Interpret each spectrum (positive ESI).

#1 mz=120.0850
65.0357[40]
77.0419[999] (C3H9S+ loss of C2H5N)
78.0468[55]
89.0444[38]
91.0601[221]
92.0585[110]
92.1192[49]
93.0437[32]
102.0523[40]
103.0589[190]
104.0628[41]
118.0657[58]
Which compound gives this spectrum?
The ion is C5H14NS+. This scan alone may not settle the call. Estimated probability 0.96. Elutes at 1.1 min.

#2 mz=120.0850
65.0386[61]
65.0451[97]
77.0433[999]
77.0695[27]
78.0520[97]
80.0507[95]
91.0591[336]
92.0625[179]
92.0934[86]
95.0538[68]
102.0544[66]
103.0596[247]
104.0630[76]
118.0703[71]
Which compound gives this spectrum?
The ion is C5H14NS+. This scan alone may not settle the call. Elutes at 1.1 min.

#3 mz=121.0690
65.0415[56]
77.0425[999] (C3H9S+ loss of C2H4O)
78.0425[42]
78.0511[21]
91.0585[228] (C4H11S+ loss of CH2O)
102.0488[76]
103.0577[126] (C5H11S+ loss of H2O)
Best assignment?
Best ion formula, uncertain: C5H13OS+. Another ion of the same compound would help confirm this. Estimated probability 0.62. Elutes at 1.2 min.

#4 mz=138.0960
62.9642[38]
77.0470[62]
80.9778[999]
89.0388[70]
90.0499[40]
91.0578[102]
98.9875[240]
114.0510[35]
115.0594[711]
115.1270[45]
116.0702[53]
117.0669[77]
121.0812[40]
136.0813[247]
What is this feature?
The ion is C5H16NOS+. Another ion of the same compound would help confirm this. Much of the strong signal is not assigned to this ion. Elutes at 1.2 min.

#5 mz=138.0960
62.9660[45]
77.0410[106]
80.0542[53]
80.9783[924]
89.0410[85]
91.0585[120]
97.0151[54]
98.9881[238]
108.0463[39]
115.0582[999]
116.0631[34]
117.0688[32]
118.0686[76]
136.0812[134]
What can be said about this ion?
Best ion formula, uncertain: C5H16NOS+. Another ion of the same compound would help confirm this. Much of the strong signal is not assigned to this ion. Elutes at 1.2 min.

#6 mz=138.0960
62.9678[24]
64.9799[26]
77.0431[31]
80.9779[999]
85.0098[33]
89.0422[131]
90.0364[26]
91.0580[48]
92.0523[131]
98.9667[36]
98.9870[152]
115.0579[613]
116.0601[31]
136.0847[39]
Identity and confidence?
Best ion formula, uncertain: C5H16NOS+. Another ion of the same compound would help confirm this. Much of the strong signal is not assigned to this ion. Elutes at 1.2 min.

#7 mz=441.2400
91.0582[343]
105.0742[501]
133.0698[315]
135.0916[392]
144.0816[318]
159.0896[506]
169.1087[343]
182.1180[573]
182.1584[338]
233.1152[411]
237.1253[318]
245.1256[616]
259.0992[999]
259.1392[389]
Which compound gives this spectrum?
Best ion formula, uncertain: C25H33N2O5+. Elutes at 1.3 min.

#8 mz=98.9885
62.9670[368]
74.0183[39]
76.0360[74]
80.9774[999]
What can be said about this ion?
Likely inorganic or metal-containing ion. This scan alone may not settle the call. Estimated probability 0.75. Elutes at 1.7 min.

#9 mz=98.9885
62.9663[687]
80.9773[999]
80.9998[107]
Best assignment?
Likely inorganic or metal-containing ion. This scan alone may not settle the call. Estimated probability 0.76. Elutes at 1.8 min.

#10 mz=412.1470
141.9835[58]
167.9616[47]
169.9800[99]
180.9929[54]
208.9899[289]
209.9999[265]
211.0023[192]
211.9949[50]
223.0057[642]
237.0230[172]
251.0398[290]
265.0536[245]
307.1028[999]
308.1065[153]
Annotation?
Reads as iron adduct ion (FeC15H34NO6S+). Estimated probability 0.64. Elutes at 5.1 min.

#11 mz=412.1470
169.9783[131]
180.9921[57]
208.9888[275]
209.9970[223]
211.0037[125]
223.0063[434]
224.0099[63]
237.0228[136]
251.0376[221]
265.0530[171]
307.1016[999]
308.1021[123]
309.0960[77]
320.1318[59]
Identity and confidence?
Reads as iron adduct ion (FeC15H34NO6S+). Estimated probability 0.64. Elutes at 5.2 min.

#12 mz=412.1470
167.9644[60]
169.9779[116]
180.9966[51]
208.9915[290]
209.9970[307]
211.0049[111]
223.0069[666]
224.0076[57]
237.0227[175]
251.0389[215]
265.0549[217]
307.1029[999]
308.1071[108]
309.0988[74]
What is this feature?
Reads as iron adduct ion (FeC15H34NO6S+). Estimated probability 0.64. Elutes at 5.2 min.

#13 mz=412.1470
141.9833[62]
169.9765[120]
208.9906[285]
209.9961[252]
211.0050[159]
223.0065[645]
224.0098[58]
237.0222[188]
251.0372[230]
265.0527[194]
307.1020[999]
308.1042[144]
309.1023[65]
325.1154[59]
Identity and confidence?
Reads as iron adduct ion (FeC15H34NO6S+). Estimated probability 0.64. Elutes at 5.2 min.

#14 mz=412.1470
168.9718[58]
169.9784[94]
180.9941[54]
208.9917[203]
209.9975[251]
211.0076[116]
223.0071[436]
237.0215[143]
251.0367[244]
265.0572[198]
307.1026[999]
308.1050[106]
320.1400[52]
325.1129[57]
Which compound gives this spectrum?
Reads as iron adduct ion (FeC15H34NO6S+). Estimated probability 0.64. Elutes at 5.2 min.

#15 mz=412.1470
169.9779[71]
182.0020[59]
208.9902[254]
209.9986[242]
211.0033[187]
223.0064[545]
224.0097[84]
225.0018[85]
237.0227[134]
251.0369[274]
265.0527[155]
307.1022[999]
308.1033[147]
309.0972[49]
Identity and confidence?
Reads as iron adduct ion (FeC15H34NO6S+). Estimated probability 0.64. Elutes at 5.2 min.

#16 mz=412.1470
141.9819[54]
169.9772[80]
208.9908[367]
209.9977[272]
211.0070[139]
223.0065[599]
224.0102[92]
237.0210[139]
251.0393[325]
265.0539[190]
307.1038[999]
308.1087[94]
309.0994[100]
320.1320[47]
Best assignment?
Reads as iron adduct ion (FeC15H34NO6S+). Estimated probability 0.64. Elutes at 5.2 min.

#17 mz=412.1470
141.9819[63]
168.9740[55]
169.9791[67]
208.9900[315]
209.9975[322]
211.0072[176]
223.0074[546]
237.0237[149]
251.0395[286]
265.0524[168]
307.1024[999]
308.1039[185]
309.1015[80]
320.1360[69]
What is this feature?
Reads as iron adduct ion (FeC15H34NO6S+). Estimated probability 0.64. Elutes at 5.2 min.

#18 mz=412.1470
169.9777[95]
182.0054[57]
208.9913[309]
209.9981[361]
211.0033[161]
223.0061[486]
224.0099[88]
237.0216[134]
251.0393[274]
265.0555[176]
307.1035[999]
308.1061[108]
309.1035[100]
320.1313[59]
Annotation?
Reads as iron adduct ion (FeC15H34NO6S+). Estimated probability 0.64. Elutes at 5.2 min.

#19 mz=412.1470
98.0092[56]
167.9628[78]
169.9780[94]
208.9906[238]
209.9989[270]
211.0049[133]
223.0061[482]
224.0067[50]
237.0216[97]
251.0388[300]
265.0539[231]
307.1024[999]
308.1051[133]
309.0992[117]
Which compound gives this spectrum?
Reads as iron adduct ion (FeC15H34NO6S+). Estimated probability 0.64. Elutes at 5.3 min.

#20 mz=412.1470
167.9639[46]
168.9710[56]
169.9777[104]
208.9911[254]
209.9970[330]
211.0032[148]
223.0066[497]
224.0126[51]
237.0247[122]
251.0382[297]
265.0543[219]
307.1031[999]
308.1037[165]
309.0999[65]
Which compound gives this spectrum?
Reads as iron adduct ion (FeC15H34NO6S+). Estimated probability 0.64. Elutes at 5.3 min.

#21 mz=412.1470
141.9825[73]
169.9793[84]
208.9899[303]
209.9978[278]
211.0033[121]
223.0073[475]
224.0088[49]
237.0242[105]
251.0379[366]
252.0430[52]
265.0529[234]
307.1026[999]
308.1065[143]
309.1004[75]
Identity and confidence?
Reads as iron adduct ion (FeC15H34NO6S+). Estimated probability 0.64. Elutes at 5.3 min.

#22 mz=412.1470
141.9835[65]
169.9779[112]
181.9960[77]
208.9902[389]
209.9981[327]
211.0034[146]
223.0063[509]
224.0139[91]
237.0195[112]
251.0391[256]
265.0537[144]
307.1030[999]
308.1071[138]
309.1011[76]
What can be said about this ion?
Reads as iron adduct ion (FeC15H34NO6S+). Estimated probability 0.64. Elutes at 5.3 min.

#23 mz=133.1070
77.0422[487] (C3H9S+ loss of C4H8)
78.0502[999]
79.0565[87]
91.0585[514] (C4H11S+ loss of C3H6)
92.0625[106]
102.0496[116]
102.9574[56]
103.0583[608] (C5H11S+ loss of C2H6)
104.0658[439]
104.0752[119]
104.1395[77]
105.0726[183] (C5H13S+ loss of C2H4)
115.0570[129]
119.0387[141]
What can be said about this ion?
Best ion formula, uncertain: C7H17S+. This scan alone may not settle the call. Estimated probability 0.71. Elutes at 8.1 min.

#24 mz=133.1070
65.0431[144]
66.0477[52]
77.0418[630] (C3H9S+ loss of C4H8)
78.0504[111]
88.0269[44]
91.0602[999]
92.0680[120]
102.0470[48]
103.0583[769] (C5H11S+ loss of C2H6)
104.0657[713]
104.0752[186]
105.0661[46]
115.0598[83]
117.0855[50]
Identity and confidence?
Best ion formula, uncertain: C7H17S+. This scan alone may not settle the call. Estimated probability 0.69. Elutes at 8.1 min.
Chance of each structure for C7H16S [M+H]+: 1-ethyl-1-methylthiolane, CCS1(C)CCCC1, p=0.15; none of these, p=0.85

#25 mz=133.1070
74.0194[35]
76.0293[42]
77.0417[219] (C3H9S+ loss of C4H8)
78.0509[454]
89.0455[36]
90.0488[39]
91.0593[847]
92.0632[56]
100.9631[36]
103.0570[999] (C5H11S+ loss of C2H6)
104.0657[321]
105.0718[139]
115.0568[36]
117.0776[38]
Which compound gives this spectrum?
Best ion formula, uncertain: C7H17S+. This scan alone may not settle the call. Estimated probability 0.65. Elutes at 8.1 min.
Chance of each structure for C7H16S [M+H]+: 1-ethyl-1-methylthiolane, CCS1(C)CCCC1, p=0.15; none of these, p=0.85

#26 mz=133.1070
65.0419[34]
77.0418[266] (C3H9S+ loss of C4H8)
77.9352[35]
78.0503[488]
79.0525[35]
79.0588[160]
91.0586[999] (C4H11S+ loss of C3H6)
92.0586[127]
102.0539[39]
103.0586[869] (C5H11S+ loss of C2H6)
104.0654[532]
105.0732[165] (C5H13S+ loss of C2H4)
115.0578[37]
127.9622[35]
Identity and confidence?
Best ion formula, uncertain: C7H17S+. This scan alone may not settle the call. Estimated probability 0.54. Elutes at 8.2 min.
Chance of each structure for C7H16S [M+H]+: 1-ethyl-1-methylthiolane, CCS1(C)CCCC1, p=0.11; none of these, p=0.89

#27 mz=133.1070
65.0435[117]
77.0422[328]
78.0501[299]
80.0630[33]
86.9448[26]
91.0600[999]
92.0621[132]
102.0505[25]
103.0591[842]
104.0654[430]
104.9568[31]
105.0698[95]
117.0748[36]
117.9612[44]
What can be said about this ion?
Best ion formula, uncertain: C7H17S+. This scan alone may not settle the call. Elutes at 8.2 min.

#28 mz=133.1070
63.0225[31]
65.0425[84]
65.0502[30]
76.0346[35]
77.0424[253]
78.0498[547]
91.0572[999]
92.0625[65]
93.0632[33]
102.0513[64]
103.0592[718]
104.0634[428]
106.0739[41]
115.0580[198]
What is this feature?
Best ion formula, uncertain: C7H17S+. This scan alone may not settle the call. Elutes at 8.2 min.

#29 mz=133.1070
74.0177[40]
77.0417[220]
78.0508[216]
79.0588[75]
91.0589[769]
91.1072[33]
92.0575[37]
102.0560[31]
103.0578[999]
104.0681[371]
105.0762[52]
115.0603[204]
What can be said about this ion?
Best ion formula, uncertain: C7H17S+. This scan alone may not settle the call. Elutes at 8.2 min.

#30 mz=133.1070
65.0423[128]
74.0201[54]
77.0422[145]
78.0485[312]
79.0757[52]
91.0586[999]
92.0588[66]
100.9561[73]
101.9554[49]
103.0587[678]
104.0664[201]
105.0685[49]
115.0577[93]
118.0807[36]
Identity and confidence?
Best ion formula, uncertain: C7H17S+. This scan alone may not settle the call. Elutes at 8.2 min.

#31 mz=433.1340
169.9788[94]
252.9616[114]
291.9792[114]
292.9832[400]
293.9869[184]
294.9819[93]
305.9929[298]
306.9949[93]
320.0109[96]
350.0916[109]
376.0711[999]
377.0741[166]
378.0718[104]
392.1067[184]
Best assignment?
Likely metal adduct ion. Estimated probability 0.52. Elutes at 9.3 min.
